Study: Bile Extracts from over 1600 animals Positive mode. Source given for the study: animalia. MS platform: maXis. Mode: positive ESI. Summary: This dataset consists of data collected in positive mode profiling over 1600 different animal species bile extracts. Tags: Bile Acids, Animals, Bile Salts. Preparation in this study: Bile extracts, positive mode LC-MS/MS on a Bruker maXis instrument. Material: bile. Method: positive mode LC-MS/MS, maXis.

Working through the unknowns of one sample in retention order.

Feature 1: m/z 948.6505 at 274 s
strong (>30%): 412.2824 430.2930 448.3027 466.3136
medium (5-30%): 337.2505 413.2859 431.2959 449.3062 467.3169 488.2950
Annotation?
Best ion formula, uncertain: C52H90N3O12+. Another ion of the same compound would help confirm this. Confidence 0.65.

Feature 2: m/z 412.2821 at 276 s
strong (>30%): 158.0807 [C7H12NO3+] 199.1473 [C15H19+] 209.1315 [C16H17+] 211.1479 [C16H19+] 213.1637 [C16H21+] 227.1410 [C16H19O+] 227.1792 [C17H23+] 319.2394 [C24H31+ (loss of C2H7NO3)] 337.2512 [C24H33O+ (loss of C2H5NO2)] 412.2805 [C26H38NO3+ precursor]
What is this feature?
Ion C26H38NO3+, likely [M+H-2H2O]+ of C26H41NO5; structure open. Likely class: Steroids and steroid derivatives. Confidence 0.88.

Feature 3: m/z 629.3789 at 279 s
strong (>30%): 136.0759 [C8H10NO+] 182.0806 [C9H12NO3+] 239.1004 [C11H15N2O4+] 319.2436 [C24H31+] 337.2508 394.2740 [C26H36NO2+] 412.2861
medium (5-30%): 165.0562 293.2274 [C22H29+] 395.2792
Best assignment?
Tentatively CC(CCC(=O)NCC(=O)NC(Cc1ccc(O)cc1)C(=O)O)C1CCC2C3C(O)CC4CC(O)CCC4(C)C3CC(O)C12C or a related isomer (C35H52N2O8, [M+H]+). Likely class: Steroids and steroid derivatives. Confidence 0.69.
Chance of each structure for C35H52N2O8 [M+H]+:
  CC(CCC(=O)NCC(=O)NC(Cc1ccc(O)cc1)C(=O)O)C1CCC2C3C(O)CC4CC(O)CCC4(C)C3CC(O)C12C 0.69
  not listed 0.31

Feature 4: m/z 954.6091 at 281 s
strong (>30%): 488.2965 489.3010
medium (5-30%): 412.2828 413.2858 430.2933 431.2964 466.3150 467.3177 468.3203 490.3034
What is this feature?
Best ion formula, uncertain: C52H86N2NaO12+. The selected precursor is its M+1 isotope peak. Confidence 0.64.

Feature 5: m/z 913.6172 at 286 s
strong (>30%): 412.2828 [C26H38NO3+] 413.2854 430.2942 [C26H40NO4+]
medium (5-30%): 319.2403 337.2517 [C24H33O+] 429.3762 [C29H49O2+] 431.2971 448.3037 [C26H42NO5+] 449.3103 [C23H45O8+] 466.3131
Identity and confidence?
Tentatively CC(CCC(=O)NCC(=O)OC1CCC2(C)C(C1)CC(O)C1C2CC(O)C2(C)C(C(C)CCC(=O)NCC(=O)O)CCC12)C1CCC2C3C(O)CC4CC(O)CCC4(C)C3CC(O)C12C (C52H84N2O11, [M+H]+). Confidence 0.51.
Chance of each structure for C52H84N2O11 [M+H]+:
  CC(CCC(=O)NCC(=O)OC1CCC2(C)C(C1)CC(O)C1C2CC(O)C2(C)C(C(C)CCC(=O)NCC(=O)O)CCC12)C1CCC2C3C(O)CC4CC(O)CCC4(C)C3CC(O)C12C 0.51
  not listed 0.49

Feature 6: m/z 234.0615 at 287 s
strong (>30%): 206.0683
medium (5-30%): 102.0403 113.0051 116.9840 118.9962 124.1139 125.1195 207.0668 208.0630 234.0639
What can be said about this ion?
Losses from the precursor: CO to 206.0683. Tentative formulas, best first: C9H16NO2S2+, score 0.24.

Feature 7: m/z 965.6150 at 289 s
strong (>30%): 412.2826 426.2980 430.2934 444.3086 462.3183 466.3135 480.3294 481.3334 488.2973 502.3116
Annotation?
Best ion formula, uncertain: C54H90KN2O10+. Another ion of the same compound would help confirm this. Confidence 0.57.

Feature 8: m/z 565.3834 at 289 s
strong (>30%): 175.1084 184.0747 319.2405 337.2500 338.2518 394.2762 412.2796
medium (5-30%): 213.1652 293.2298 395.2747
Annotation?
Tentative formulas, best first: C31H53N2O7+, score 0.18. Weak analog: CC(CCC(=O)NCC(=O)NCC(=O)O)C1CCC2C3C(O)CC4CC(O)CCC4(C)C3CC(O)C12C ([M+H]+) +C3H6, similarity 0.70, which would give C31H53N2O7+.

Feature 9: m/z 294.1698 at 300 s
strong (>30%): 165.0912 [C10H13O2+] 189.0924 [C12H13O2+] 203.1061 [C13H15O2+ (loss of C3H9NO2)] 215.1091 217.1231 [C14H17O2+ (loss of C2H7NO2)] 231.1383 [C15H19O2+ (loss of CH5NO2)] 241.1229 [C16H17O2+ (loss of 2 H2O + NH3)] 259.1296
medium (5-30%): 213.1276 [C15H17O+ (loss of CH7NO3)] 226.1018
Which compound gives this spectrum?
Ion C16H24NO4+, likely [M+NH4]+ of C16H20O4; structure open. Confidence 0.82.
Chance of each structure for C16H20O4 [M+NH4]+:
  CC1=C(C)C(=O)C(CCC2(C)CCC(=O)O2)=C(C)C1=O 0.38
  CC(=CCC1=C(C)C(=O)C(C)=C(C)C1=O)CCC(=O)O 0.11
  not listed 0.51

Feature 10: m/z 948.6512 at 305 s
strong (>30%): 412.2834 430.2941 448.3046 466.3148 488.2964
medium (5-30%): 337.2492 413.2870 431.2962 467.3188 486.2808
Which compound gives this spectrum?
[2M+NH4]+ of C26H43NO6, probably glycocholic acid, CC(CCC(=O)NCC(=O)O)C1CCC2C3C(O)CC4CC(O)CCC4(C)C3CC(O)C12C. Another ion of the same compound would help confirm this. Confidence 0.72.

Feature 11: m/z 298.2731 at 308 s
strong (>30%): 280.2628 [C18H34NO+ (loss of H2O)]
medium (5-30%): 107.0875 250.2530 [C17H32N+ (loss of CH4O2)] 251.2579 262.2531 [C18H32N+ (loss of 2 H2O)] 263.2572 281.2644
weak (<5%): 95.0859 [C7H11+] 96.0803 109.1028
Annotation?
A weak lead: SPB 18:2;O2, C18H35NO2, [M+H]+. Confidence 0.61.

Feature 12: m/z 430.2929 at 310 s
strong (>30%): 137.0450 199.1501 209.1318 [C16H17+] 211.1465 [C16H19+] 213.1630 [C16H21+] 227.1446 [C16H19O+] 227.1777 [C17H23+] 319.2452 337.2473 412.2844 [C26H38NO3+ (loss of H2O)]
What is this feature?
Composition C26H40NO4+; not identified further. Likely class: Steroids and steroid derivatives. Confidence 1.00.

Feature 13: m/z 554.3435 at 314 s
strong (>30%): 184.0735
medium (5-30%): 104.1080 [C5H14NO+] 185.0776 256.0967 [C15H14NO3+] 312.1226 [C11H23NO7P+] 424.2097 [C18H35NO8P+]
weak (<5%): 125.0019 222.0869 331.1012 520.3359
Best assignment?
Ion C26H53NO9P+, likely [M+H]+ of C26H52NO9P; structure open. Likely class: Glycerophospholipids. This scan alone may not settle the call. Confidence 0.91.
Chance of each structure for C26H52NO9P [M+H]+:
  CC(=O)OC(COCCCCCCCCCCCCCCCC(=O)O)COP(=O)([O-])OCC[N+](C)(C)C 0.08
  not listed 0.92

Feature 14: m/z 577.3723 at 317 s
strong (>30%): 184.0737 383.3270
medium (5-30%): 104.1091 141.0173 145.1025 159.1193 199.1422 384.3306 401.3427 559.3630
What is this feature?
Losses from the precursor: H2O to 559.3630, C6H8O6 to 401.3427.

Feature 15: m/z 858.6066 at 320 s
strong (>30%): 335.2331 [C24H31O+] 367.2599 [C25H35O2+] 385.2722 [C25H37O3+] 403.2837 [C25H39O4+]
medium (5-30%): 259.1704 [C17H23O2+] 353.2435 [C24H33O2+] 368.2669 [C17H38NO7+] 371.2582 [C24H35O3+] 404.2870 438.3204 [C25H44NO5+]
Which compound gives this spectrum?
Best ion formula, uncertain: C50H84NO10+. Another ion of the same compound would help confirm this. Confidence 0.71.

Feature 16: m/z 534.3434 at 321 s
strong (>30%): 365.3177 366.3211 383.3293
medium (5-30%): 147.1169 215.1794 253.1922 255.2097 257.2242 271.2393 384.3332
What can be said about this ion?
Best ion formula, uncertain: C27H52NO7S+.

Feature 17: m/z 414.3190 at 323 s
strong (>30%): 119.0856 [C9H11+]
medium (5-30%): 95.0862 [C7H11+] 107.0861 [C8H11+] 109.1018 [C8H13+] 120.0882 135.0807 [C9H11O+] 144.1026 193.1942 [C14H25+] 211.2045 [C14H27O+] 414.3186 [C23H44NO5+ precursor]
Which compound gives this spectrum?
Best ion formula, uncertain: C23H44NO5+. The call may need more than this one scan. Confidence 0.64.
Chance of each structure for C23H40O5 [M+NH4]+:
  nonoxynol 4, CCCCCCCCCc1ccc(OCCOCCOCCOCCO)cc1 0.15
  CCCCCCC(C)(C)c1ccc(OCCOCCOCCOCCO)cc1 0.13
  not listed 0.72

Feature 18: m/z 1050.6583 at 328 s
strong (>30%): 401.3400 454.3880 [C27H52NO4+] 463.2853 481.2968
medium (5-30%): 184.0752 [C12H10NO+] 464.2890 482.2991 517.3134 534.3457 535.3488
Best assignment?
Ion C54H100NO14S2+, likely [2M+NH4]+ of C27H48O7S; structure open. Likely class: Steroids and steroid derivatives. Another ion of the same compound would help confirm this. Confidence 0.90.

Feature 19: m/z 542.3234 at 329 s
strong (>30%): 184.0736 481.2312
medium (5-30%): 104.1079 [C5H14NO+] 146.9829 [C4H4O4P+] 185.0771 335.2563 [C21H35O3+] 459.3430 460.3459 482.2366
weak (<5%): 124.9986 [C2H6O4P+]
Annotation?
A weak lead: LPC 20:5, C28H48NO7P, [M+H]+. This scan alone may not settle the call. Confidence 0.70.

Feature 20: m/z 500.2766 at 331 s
strong (>30%): 184.0751 [C12H10NO+] 201.1628 [C15H21+] 328.2605 359.2531
medium (5-30%): 98.9846 [H4O4P+] 119.0850 [C9H11+] 131.0841 [C10H11+] 133.0986 145.1010 [C11H13+] 360.2607
Annotation?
Composition C25H43NO7P+; not identified further. Likely class: Glycerophospholipids. Confidence 0.98.

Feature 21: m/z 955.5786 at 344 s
strong (>30%): 337.2720 478.2916 520.3340
medium (5-30%): 104.1073 [C5H14NO+] 184.0735 216.0645 338.2762 460.2817 479.2932 521.3434
Best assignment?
A weak lead: LPE 18:2, C23H44NO7P, [2M+H]+. Another ion of the same compound would help confirm this. Confidence 0.68.

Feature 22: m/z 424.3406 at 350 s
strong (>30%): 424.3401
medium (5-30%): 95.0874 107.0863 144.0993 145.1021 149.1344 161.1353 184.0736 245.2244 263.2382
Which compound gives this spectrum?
Small ions: 107.0863 C8H11+.

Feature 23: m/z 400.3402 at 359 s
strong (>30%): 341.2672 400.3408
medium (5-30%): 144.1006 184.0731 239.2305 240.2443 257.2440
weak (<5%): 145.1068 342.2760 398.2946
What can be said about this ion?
Losses from the precursor: C3H9N to 341.2672.

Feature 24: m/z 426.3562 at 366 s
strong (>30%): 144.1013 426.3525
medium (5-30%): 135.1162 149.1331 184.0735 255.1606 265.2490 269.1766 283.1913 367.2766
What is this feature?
Tentative formulas, best first: C25H48NO4+, score 0.68. The first would be C25H47NO4 as [M+H]+. Assuming C25H48NO4+: fragments: 283.1913 C16H27O4+, 269.1766 C15H25O4+, 255.1606 C14H23O4+, 149.1331 C11H17+, 144.1013 C7H14NO2+, 135.1162 C10H15+.

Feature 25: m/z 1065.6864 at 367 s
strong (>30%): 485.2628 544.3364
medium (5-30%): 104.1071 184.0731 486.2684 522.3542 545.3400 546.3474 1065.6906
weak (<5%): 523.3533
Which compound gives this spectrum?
Composition C52H104N2NaO14P2+; not identified further. Much of the strong signal is not assigned to this ion.

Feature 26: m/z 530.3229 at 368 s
strong (>30%): 473.2617 [C24H42O7P+ (loss of C3H7N)]
medium (5-30%): 104.1079 [C5H14NO+] 146.9821 184.0735 327.2877 [C20H39O3+] 389.3044 [C25H41O3+] 471.2842 [C25H44O6P+ (loss of C2H5NO)] 474.2651
weak (<5%): 328.2951 358.3058
Which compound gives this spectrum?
Composition C27H49NO7P+; not identified further. Likely class: Glycerophospholipids. This scan alone may not settle the call. Confidence 0.97.

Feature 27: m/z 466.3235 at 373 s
strong (>30%): 292.2984 [C20H38N+] 310.3101 [C20H40NO+] 412.2812 [C19H43NO6P+ (loss of C4H6)]
medium (5-30%): 209.1329 [C16H17+] 227.1449 227.1801 [C17H23+] 293.3012 319.2359 327.2811 337.2526
What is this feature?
A weak lead: LPE O-18:1, C23H48NO6P, [M+H]+. This scan alone may not settle the call. Confidence 0.68.

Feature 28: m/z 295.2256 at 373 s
strong (>30%): 151.1133
medium (5-30%): 105.0681 [C8H9+] 109.1012 [C8H13+] 119.0845 [C9H11+] 135.1156 [C10H15+] 152.1178 153.1290 163.1147 179.1424 [C12H19O+] 277.2146 [C18H29O2+ (loss of H2O)]
Identity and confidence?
Composition C18H31O3+; not identified further. Confidence 1.00.

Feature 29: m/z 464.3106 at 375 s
strong (>30%): 292.2982 [C20H38N+]
medium (5-30%): 209.1319 [C16H17+] 213.1660 227.1406 293.3024 310.3094 [C20H40NO+] 319.2388 [C17H36O3P+] 335.2382 337.2520 412.2837 [C19H43NO6P+ (loss of C4H4)]
Which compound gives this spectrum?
Probably LPE O-18:2, C23H46NO6P, as [M+H]+. Confidence 0.74.

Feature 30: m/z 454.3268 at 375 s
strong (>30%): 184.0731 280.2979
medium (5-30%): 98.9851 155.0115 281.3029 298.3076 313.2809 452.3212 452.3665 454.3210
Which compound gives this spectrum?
No confident match or formula.

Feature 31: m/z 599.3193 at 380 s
strong (>30%): 261.1006 339.2863 [C21H39O3+]
medium (5-30%): 135.1178 [C10H15+] 155.0084 181.1331 184.0750 262.1037 265.2531 [C18H33O+] 340.2882 341.2996
What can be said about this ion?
A weak lead: LPI 18:1, C27H51O12P, [M+H]+. Confidence 0.66.

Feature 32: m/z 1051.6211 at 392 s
strong (>30%): 341.3029 [C21H41O3+] 421.2689 524.3695 526.3118
medium (5-30%): 106.0497 [C3H8NO3+] 184.0731 [C5H15NO4P+] 342.3063 508.2992 525.3726 527.3165
What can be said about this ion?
Best ion formula, uncertain: C48H97N2O18P2+. Confidence 0.78.

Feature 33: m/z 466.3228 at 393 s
strong (>30%): 294.3134 [C20H40N+]
medium (5-30%): 184.0740 209.1325 [C16H17+] 213.1636 [C16H21+] 227.1418 295.3139 312.3224 [C20H42NO+] 319.2391 [C17H36O3P+] 337.2502 [C17H38O4P+] 412.2788 [C19H43NO6P+ (loss of C4H6)]
What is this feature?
Best ion formula, uncertain: C23H49NO6P+. This scan alone may not settle the call. Confidence 0.83.

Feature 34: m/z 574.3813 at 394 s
strong (>30%): 104.1067 [C5H14NO+] 515.3092 [C25H49NaO7P+ (loss of C3H9N)]
medium (5-30%): 146.9814 [C2H5NaO4P+] 184.0740 369.3353 [C23H45O3+] 370.3408 513.2938 516.3115 574.3790 [C28H58NNaO7P+ precursor]
weak (<5%): 517.3116
What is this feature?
Ion C28H58NNaO7P+, likely [M+Na]+ of C28H58NO7P; structure open. Likely class: Glycerophospholipids. Confidence 0.96.
